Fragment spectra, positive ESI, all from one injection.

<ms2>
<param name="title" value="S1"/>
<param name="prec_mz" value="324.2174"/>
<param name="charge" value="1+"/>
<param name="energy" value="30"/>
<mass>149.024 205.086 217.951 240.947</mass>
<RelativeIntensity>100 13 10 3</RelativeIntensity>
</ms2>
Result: Likely formula C18H26O4 ([M+NH4]+, ion C18H30NO4+). Class: Benzene and substituted derivatives. Confidence 0.96. Eluted at 2.7 min.
Annotated peaks: 149.024: C8H5O3+
Structure candidates for C18H26O4 [M+NH4]+, most likely first: 1-O-butyl 2-O-hexyl benzene-1,2-dicarboxylate, CCCCCCOC(=O)c1ccccc1C(=O)OCCCC 0.13; none of these 0.87

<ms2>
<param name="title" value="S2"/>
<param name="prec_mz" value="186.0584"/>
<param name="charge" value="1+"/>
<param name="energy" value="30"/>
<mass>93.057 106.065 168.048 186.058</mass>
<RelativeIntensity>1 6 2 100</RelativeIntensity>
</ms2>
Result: Ion formula probably C8H12NO2S+. The call may need more than this one scan. Confidence 0.73. Eluted at 2.7 min.
Annotated peaks: 186.058: C8H12NO2S+ precursor; 168.048: C8H10NOS+ (loss of H2O); 106.065: C7H8N+ (loss of CH4O2S); 93.057: C6H7N+•

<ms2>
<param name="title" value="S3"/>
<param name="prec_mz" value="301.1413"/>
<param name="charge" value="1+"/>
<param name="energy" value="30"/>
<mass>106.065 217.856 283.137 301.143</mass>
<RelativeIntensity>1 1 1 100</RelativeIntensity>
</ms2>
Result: The ion is C16H22NaO4+. Another ion of the same compound would help confirm this. Eluted at 2.7 min.

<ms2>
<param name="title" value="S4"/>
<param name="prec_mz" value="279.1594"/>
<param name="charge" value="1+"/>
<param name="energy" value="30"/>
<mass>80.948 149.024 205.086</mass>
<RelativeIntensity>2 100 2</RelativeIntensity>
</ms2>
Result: Tentatively Dibutyl phthalate, CCCCOC(=O)c1ccccc1C(=O)OCCCC or a related isomer (C16H22O4, [M+H]+). Class: Benzene and substituted derivatives. Confidence 0.57. Eluted at 2.7 min.
Annotated peaks: 149.024: C8H5O3+
Structure candidates for C16H22O4 [M+H]+, most likely first: Dibutyl phthalate, CCCCOC(=O)c1ccccc1C(=O)OCCCC 0.44; Diisobutyl phthalate, CC(C)COC(=O)c1ccccc1C(=O)OCC(C)C 0.05; Octyl hydrogen phthalate, CCCCCCCCOC(=O)c1ccccc1C(=O)O 0.05; Butyl isobutyl phthalate, CCCCOC(=O)c1ccccc1C(=O)OCC(C)C 0.04; none of these 0.42

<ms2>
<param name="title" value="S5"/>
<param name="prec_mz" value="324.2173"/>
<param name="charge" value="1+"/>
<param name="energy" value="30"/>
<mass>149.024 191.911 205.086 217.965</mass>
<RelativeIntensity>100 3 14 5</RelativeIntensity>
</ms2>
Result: Likely formula C18H26O4 ([M+NH4]+, ion C18H30NO4+). Class: Benzene and substituted derivatives. Confidence 0.96. Eluted at 2.7 min.
Annotated peaks: 149.024: C8H5O3+
Structure candidates for C18H26O4 [M+NH4]+, most likely first: 1-O-butyl 2-O-hexyl benzene-1,2-dicarboxylate, CCCCCCOC(=O)c1ccccc1C(=O)OCCCC 0.13; none of these 0.87

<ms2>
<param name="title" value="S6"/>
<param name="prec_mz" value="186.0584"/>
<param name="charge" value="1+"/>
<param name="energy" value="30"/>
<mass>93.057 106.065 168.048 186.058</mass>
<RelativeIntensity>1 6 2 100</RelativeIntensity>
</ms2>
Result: Ion formula probably C8H12NO2S+. The call may need more than this one scan. Confidence 0.73. Eluted at 2.7 min.
Annotated peaks: 186.058: C8H12NO2S+ precursor; 168.048: C8H10NOS+ (loss of H2O); 106.065: C7H8N+ (loss of CH4O2S); 93.057: C6H7N+•

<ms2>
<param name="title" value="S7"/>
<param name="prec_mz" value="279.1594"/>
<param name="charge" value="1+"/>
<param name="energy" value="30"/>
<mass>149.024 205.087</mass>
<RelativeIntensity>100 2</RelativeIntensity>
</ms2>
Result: Tentatively Dibutyl phthalate, CCCCOC(=O)c1ccccc1C(=O)OCCCC or a related isomer (C16H22O4, [M+H]+). Class: Benzene and substituted derivatives. Confidence 0.61. Eluted at 2.8 min.
Annotated peaks: 149.024: C8H5O3+
Structure candidates for C16H22O4 [M+H]+, most likely first: Dibutyl phthalate, CCCCOC(=O)c1ccccc1C(=O)OCCCC 0.44; Diisobutyl phthalate, CC(C)COC(=O)c1ccccc1C(=O)OCC(C)C 0.06; Octyl hydrogen phthalate, CCCCCCCCOC(=O)c1ccccc1C(=O)O 0.05; none of these 0.45

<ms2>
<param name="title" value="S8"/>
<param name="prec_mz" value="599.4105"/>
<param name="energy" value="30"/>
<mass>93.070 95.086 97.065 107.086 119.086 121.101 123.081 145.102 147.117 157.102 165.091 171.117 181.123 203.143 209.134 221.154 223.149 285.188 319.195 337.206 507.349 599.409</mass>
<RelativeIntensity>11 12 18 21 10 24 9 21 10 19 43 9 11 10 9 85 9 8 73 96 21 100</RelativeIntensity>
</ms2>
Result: Small ions: 171.117 C13H15+, 165.091 C10H13O2+, 157.102 C12H13+, 147.117 C11H15+, 145.102 C11H13+, 123.081 C8H11O+, 119.086 C9H11+, 107.086 C8H11+, 97.065 C6H9O+, 95.086 C7H11+, 93.070 C7H9+. Eluted at 2.8 min.

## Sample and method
Sample origin: Arabidopsis thaliana
Mass spectrometer: Thermo Q Exactive HF hybrid Orbitrap
Sample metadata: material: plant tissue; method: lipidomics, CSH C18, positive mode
Data set: Arabidopsis Nit1 knockout metabolomics
Repository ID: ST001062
